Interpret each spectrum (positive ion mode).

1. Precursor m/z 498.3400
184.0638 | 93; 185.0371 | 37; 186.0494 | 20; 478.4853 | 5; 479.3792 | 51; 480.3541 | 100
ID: Tentative composition C27H48NO7+. A better scan would help confirm this. Some main peaks are unassigned, so the spectrum may be mixed. Retention 438 s.

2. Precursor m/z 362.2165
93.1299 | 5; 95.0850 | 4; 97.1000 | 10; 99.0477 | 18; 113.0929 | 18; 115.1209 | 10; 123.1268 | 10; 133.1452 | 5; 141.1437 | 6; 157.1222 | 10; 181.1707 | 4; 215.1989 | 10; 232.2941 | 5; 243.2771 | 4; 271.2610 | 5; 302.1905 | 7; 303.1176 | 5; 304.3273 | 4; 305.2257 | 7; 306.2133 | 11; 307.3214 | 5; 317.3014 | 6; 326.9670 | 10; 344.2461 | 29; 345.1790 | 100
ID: Ion formula C17H32NO7+; adduct and structure open. A better scan would help confirm this. Retention 435 s.

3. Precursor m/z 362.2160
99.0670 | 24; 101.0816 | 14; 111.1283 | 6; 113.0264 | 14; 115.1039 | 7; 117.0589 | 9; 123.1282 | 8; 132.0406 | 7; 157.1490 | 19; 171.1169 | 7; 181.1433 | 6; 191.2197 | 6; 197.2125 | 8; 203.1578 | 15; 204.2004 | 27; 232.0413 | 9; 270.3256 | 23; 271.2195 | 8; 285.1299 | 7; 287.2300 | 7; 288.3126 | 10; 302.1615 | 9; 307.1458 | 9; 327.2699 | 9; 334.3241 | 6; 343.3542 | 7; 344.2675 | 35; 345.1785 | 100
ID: Tentative composition C17H32NO7+. A better scan would help confirm this. Retention 408 s.

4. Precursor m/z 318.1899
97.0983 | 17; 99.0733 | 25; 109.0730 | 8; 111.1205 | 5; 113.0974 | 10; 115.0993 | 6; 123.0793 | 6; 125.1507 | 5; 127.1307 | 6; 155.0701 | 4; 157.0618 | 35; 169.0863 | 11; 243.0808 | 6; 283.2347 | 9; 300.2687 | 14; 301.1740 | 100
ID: Ion formula C15H28NO6+; adduct and structure open. A better scan would help confirm this. Some main peaks are unassigned, so the spectrum may be mixed. Retention 383 s.

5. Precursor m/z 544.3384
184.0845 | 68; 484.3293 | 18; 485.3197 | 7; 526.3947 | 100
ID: Ion formula C28H51NO7P+; adduct and structure open. A better scan would help confirm this. Some main peaks are unassigned, so the spectrum may be mixed. Retention 401 s.

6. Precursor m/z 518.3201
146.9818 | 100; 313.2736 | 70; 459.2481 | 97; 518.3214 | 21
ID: Tentatively the lipid LPC 16:0 (C24H50NO7P, [M+Na]+). Confidence 0.64. Retention 437 s.
Peaks: 146.9818 C2H5NaO4P+; 313.2736 C19H37O3+; 459.2481 C21H41NaO7P+ loss of C3H9N; 518.3214 precursor

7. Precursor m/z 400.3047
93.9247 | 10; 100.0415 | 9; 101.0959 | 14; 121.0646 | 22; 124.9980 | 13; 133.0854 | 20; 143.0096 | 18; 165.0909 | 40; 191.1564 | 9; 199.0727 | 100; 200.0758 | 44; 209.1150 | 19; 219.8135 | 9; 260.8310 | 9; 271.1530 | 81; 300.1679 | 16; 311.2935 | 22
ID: Ion formula C22H42NO5+; adduct and structure open. Retention 379 s.

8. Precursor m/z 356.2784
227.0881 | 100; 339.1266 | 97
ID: Ion formula C20H38NO4+; adduct and structure open. A better scan would help confirm this. Some main peaks are unassigned, so the spectrum may be mixed. Retention 386 s.

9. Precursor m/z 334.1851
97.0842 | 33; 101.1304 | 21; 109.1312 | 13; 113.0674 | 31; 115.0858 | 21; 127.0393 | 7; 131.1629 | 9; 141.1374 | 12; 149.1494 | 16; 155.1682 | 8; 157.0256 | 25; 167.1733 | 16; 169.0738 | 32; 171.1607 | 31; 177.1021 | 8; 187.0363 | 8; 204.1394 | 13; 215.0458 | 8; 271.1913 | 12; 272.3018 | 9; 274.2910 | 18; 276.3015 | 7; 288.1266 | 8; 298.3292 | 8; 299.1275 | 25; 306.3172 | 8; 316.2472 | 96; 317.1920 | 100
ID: Ion formula C15H28NO7+; adduct and structure open. A better scan would help confirm this. Retention 377 s.

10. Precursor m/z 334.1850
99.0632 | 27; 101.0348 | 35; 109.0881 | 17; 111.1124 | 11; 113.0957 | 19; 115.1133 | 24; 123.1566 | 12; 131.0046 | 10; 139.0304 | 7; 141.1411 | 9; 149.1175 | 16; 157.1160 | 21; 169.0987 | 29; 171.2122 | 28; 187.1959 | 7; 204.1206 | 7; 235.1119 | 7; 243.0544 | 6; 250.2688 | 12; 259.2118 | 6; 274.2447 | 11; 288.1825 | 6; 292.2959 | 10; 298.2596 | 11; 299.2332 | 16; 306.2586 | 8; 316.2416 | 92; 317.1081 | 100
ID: Ion formula C15H28NO7+; adduct and structure open. A better scan would help confirm this. Retention 426 s.

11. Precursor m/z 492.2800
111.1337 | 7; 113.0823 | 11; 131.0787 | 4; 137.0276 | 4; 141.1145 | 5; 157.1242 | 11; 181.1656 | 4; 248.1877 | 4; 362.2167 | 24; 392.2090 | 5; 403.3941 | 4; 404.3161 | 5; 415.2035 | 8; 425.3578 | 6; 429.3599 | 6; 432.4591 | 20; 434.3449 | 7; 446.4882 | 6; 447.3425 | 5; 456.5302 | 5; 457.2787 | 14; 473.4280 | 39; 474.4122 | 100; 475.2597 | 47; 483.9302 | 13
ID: Ion formula C23H42NO10+; adduct and structure open. A better scan would help confirm this. Retention 388 s.

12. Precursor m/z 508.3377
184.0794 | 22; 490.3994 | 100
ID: Tentative composition C25H51NO7P+. A better scan would help confirm this. Some main peaks are unassigned, so the spectrum may be mixed. Retention 431 s.

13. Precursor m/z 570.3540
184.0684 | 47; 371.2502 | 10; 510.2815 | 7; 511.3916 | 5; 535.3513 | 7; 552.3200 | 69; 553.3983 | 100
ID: Tentative composition C30H53NO7P+. A better scan would help confirm this. Some main peaks are unassigned, so the spectrum may be mixed. Retention 433 s.

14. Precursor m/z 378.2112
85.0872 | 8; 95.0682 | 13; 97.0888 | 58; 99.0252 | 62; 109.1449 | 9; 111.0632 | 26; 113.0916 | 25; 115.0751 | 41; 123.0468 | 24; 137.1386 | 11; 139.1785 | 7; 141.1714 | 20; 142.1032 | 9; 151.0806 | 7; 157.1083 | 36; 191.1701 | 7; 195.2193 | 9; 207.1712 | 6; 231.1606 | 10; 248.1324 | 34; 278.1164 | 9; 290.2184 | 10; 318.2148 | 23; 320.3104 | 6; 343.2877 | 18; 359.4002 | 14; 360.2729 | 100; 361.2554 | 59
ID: Low-mass fragments fit 157.1083 C6H13N4O+, 115.0751 C6H11O2+. Retention 401 s.

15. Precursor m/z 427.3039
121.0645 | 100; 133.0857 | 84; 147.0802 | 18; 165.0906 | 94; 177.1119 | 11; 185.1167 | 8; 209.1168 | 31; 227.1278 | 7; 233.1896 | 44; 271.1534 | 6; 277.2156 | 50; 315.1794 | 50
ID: [M+H]+ of C24H42O6; best candidate, uncertain: CC(C)(C)CC(C)(C)c1ccc(OCCOCCOCCOCCOCCO)cc1. Likely class: Benzene and substituted derivatives. Confidence 0.69. Retention 375 s.
Chance of each structure for C24H42O6 [M+H]+: CC(C)(C)CC(C)(C)c1ccc(OCCOCCOCCOCCOCCO)cc1: 0.69; CCCCCC(C)(C)c1ccc(OCCOCCOCCOCCOCCO)cc1: 0.04; none of these: 0.27
Peaks: 121.0645 C8H9O+; 147.0802 C10H11O+; 165.0906 C10H13O2+; 185.1167 C10H17O3+; 209.1168 C12H17O3+; 227.1278 C12H19O4+; 233.1896 C16H25O+; 271.1534 C14H23O5+; 277.2156 C18H29O2+; 315.1794 C16H27O6+

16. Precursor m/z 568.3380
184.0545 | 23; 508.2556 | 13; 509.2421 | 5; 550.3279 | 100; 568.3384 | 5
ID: Probably LPC 22:6, C30H50NO7P, as [M+H]+. A better scan would help confirm this. Confidence 0.80. Retention 393 s.
Peaks: 508.2556 C27H41O7P+•; 550.3279 C30H49NO6P+ loss of H2O; 568.3384 precursor

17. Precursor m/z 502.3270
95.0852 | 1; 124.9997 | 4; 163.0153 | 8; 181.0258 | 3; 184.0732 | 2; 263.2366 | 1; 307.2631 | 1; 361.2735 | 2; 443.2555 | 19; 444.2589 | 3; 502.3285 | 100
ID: Probably LPC O-18:4, C26H48NO6P, as [M+H]+. Confidence 0.87. Retention 413 s.
Peaks: 95.0852 C7H11+; 124.9997 C2H6O4P+; 163.0153 C5H8O4P+; 181.0258 C5H10O5P+; 184.0732 C5H15NO4P+; 263.2366 C18H31O+; 307.2631 C20H35O2+; 361.2735 C23H37O3+; 443.2555 C23H40O6P+ loss of C3H9N; 502.3285 precursor

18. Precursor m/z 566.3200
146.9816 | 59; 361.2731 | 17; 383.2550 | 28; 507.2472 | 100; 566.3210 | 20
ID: Probably LPC 20:4, C28H50NO7P, as [M+Na]+. Confidence 0.89. Retention 393 s.
Peaks: 146.9816 C2H5NaO4P+; 361.2731 C23H37O3+; 507.2472 C25H41NaO7P+ loss of C3H9N; 566.3210 precursor

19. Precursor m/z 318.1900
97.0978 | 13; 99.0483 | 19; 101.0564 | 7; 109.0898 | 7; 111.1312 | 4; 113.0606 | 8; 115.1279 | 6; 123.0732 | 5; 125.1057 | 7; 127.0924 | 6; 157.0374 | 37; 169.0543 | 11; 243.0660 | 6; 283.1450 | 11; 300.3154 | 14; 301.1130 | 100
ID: Ion formula C15H28NO6+; adduct and structure open. A better scan would help confirm this. Some main peaks are unassigned, so the spectrum may be mixed. Retention 440 s.

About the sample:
Sample origin: Homo sapiens
Acquired on: LTQ Velos ETD
Clinical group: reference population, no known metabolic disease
Method: LC-MS/MS lipidomics positive mode
Material: blood plasma
Study: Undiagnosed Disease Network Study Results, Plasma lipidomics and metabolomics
